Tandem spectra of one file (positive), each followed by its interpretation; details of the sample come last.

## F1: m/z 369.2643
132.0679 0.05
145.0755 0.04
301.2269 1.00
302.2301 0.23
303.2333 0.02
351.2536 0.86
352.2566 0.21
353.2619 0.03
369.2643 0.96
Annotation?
Tentative composition C22H33N4O+. Eluted at 5.5 min.
Fragment ions: m/z 301.2269 C19H29N2O+ | m/z 351.2536 C22H31N4+ | m/z 369.2643 C22H33N4O+ (precursor)
Structure candidates for C22H32N4O [M+H]+, most likely first: OC(CCCCCCCCCCCc1nc2ccccc2[nH]1)c1ncc[nH]1 (in silico), p=0.15 | something else, p=0.85

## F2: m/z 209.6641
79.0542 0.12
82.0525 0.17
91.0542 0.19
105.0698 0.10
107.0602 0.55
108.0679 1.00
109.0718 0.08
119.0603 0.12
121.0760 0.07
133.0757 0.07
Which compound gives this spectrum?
Unassigned. Eluted at 5.8 min.

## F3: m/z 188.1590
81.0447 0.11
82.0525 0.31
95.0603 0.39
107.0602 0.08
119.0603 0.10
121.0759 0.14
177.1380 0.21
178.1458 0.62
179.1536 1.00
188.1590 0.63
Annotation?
Unassigned. Eluted at 5.8 min.

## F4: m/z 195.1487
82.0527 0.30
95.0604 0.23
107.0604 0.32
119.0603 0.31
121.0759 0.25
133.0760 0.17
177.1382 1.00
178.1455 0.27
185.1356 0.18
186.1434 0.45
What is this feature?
Tentative composition C11H19N2O+. Eluted at 5.5 min.
Fragment ions: m/z 95.0604 C5H7N2+ | m/z 107.0604 C6H7N2+ | m/z 177.1382 C11H17N2+

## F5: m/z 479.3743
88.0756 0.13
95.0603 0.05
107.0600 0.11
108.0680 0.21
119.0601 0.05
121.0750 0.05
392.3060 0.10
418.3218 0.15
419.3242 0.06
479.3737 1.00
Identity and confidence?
Low-mass fragments fit 119.0601 C7H7N2+, 107.0600 C6H7N2+, 95.0603 C5H7N2+, 88.0756 C4H10NO+. Candidate ion formulas, none certain: C30H47N4O+ 0.11. Eluted at 5.9 min.

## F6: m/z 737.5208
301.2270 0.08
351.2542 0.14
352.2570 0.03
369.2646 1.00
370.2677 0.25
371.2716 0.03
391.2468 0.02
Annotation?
Possibly a dimer of the ion at 369.2646. Candidate ion formulas, none certain: C41H74N2O7P+ 0.08. Eluted at 5.6 min.

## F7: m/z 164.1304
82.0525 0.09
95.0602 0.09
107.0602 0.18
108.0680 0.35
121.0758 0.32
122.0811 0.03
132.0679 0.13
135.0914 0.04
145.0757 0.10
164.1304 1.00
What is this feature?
Precursor loses C4H8 to 108.0680. Low-mass fragments fit 95.0602 C5H7N2+. Eluted at 5.7 min.

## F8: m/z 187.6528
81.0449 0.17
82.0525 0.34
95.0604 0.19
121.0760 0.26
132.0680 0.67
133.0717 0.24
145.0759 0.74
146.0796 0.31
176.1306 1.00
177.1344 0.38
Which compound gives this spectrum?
Unassigned. Eluted at 5.6 min.

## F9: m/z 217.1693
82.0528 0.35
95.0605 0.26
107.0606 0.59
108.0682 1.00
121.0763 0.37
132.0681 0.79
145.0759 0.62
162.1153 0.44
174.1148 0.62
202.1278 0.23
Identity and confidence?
Tentative composition C14H21N2+. The call may need more than this one scan. Eluted at 5.4 min.
Fragment ions: m/z 95.0605 C5H7N2+ | m/z 107.0606 C6H7N2+
Structure candidates for C14H20N2 [M+H]+, most likely first: 2-heptyl-1H-benzimidazole, CCCCCCCc1nc2ccccc2[nH]1, p=0.37 | something else, p=0.63

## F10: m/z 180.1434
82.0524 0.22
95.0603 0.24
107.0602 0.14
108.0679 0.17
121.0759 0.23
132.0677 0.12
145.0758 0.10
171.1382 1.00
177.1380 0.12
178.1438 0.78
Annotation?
No confident match or formula. Eluted at 5.7 min.

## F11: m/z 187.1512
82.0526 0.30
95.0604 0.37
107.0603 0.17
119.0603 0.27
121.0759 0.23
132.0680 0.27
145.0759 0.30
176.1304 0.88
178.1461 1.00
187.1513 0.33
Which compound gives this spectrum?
Unknown. Eluted at 5.7 min.

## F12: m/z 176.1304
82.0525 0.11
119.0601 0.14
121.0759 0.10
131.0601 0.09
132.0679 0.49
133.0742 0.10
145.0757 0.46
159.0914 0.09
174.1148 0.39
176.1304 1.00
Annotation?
Low-mass fragments fit 119.0601 C7H7N2+. Eluted at 5.5 min.

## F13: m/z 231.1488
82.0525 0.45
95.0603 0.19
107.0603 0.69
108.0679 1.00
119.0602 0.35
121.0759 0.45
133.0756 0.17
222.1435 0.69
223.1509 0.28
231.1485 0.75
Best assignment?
Tentative composition C14H19N2O+. Eluted at 5.4 min.
Fragment ions: m/z 95.0603 C5H7N2+ | m/z 107.0603 C6H7N2+ | m/z 119.0602 C7H7N2+ | m/z 231.1485 C14H19N2O+ (precursor)

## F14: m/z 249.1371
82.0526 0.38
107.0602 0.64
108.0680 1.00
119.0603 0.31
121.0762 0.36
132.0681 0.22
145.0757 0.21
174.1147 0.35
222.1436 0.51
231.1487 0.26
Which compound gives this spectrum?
Not annotated. Eluted at 5.6 min.

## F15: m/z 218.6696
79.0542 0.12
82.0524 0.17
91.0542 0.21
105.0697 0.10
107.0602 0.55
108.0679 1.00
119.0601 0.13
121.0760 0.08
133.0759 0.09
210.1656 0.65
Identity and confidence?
No annotation. Eluted at 5.7 min.

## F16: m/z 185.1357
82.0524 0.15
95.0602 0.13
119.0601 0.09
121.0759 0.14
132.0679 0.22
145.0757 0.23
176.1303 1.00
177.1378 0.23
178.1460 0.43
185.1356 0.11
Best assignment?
Not annotated. Eluted at 5.7 min.

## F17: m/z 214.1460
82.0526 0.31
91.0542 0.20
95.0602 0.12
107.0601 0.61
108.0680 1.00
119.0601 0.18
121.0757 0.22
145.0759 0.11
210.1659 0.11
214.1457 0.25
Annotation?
No confident match or formula. Eluted at 5.9 min.

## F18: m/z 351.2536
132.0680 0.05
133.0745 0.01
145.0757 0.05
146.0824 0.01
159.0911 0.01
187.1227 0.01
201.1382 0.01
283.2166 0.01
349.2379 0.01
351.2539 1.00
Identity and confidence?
Tentative composition C22H31N4+. Eluted at 5.7 min.
Fragment ions: m/z 187.1227 C12H15N2+ | m/z 201.1382 C13H17N2+ | m/z 283.2166 C19H27N2+ | m/z 351.2539 C22H31N4+ (precursor)

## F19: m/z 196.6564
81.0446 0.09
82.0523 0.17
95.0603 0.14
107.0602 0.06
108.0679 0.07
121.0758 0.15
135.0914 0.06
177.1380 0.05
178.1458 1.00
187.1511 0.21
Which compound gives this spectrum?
Unassigned. Eluted at 5.8 min.

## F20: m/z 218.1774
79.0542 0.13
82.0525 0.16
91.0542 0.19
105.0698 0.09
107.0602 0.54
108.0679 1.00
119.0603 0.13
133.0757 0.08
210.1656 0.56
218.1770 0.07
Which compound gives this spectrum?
No annotation. Eluted at 5.8 min.

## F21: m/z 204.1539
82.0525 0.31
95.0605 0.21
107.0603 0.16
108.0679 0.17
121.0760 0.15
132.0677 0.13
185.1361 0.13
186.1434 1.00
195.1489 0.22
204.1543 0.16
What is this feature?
Precursor loses H2O to 186.1434. Eluted at 5.5 min.

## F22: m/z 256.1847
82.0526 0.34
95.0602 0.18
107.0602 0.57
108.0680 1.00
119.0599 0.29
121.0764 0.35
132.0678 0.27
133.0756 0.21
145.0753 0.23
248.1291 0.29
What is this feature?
Low-mass fragments fit 95.0602 C5H7N2+. Eluted at 5.6 min.

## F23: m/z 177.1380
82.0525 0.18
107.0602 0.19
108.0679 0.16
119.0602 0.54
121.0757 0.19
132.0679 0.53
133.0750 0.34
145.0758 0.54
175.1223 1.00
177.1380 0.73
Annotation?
Tentative composition C11H17N2+. Eluted at 5.4 min.

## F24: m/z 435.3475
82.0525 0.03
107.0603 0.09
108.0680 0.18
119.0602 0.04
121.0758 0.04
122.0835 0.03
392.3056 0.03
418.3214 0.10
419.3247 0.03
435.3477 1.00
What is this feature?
Precursor loses NH3 to 418.3214. Candidate ion formulas, none certain: C28H43N4+ 0.76. Top candidate: [M+H]+ of C28H42N4. Assuming C28H43N4+: main product ions: 418.3214 C28H40N3+, 392.3056 C26H38N3+, 119.0602 C7H7N2+, 107.0603 C6H7N2+. Eluted at 5.8 min.

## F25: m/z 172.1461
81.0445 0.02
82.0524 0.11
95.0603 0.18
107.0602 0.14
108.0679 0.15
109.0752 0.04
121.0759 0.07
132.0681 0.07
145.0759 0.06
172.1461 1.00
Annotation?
Unknown. Eluted at 5.8 min.

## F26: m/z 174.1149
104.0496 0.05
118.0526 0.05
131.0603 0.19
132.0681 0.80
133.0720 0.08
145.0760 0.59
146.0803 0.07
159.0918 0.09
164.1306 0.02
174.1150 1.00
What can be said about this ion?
Low-mass fragments fit 104.0496 C7H6N+. Eluted at 5.4 min.

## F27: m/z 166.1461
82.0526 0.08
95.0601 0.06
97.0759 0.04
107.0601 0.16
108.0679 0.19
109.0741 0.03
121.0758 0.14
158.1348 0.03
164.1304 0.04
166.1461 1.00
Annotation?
Low-mass fragments fit 97.0759 C5H9N2+, 95.0601 C5H7N2+. Eluted at 5.9 min.

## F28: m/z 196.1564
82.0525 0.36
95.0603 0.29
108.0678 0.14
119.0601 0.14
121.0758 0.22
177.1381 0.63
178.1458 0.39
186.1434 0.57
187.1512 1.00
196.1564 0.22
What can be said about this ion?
Precursor loses H2O to 178.1458. Low-mass fragments fit 95.0603 C5H7N2+. Eluted at 5.7 min.

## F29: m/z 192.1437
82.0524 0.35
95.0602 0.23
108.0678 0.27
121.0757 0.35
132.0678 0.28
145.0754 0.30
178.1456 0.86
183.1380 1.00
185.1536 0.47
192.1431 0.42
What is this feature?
Unknown. Eluted at 5.9 min.

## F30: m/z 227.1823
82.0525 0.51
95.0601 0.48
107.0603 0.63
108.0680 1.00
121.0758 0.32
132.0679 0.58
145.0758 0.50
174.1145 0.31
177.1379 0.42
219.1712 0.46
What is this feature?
No annotation. Eluted at 5.6 min.

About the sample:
Species: Spongionella (sponge)
Preparation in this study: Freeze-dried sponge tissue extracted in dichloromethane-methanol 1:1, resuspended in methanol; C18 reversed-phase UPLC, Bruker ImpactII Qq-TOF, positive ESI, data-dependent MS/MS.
Extract: dichloromethane-methanol (1:1)
Method: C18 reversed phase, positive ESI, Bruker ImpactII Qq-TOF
Material: frozen sponge tissue
Setting: Solomon Islands
Title: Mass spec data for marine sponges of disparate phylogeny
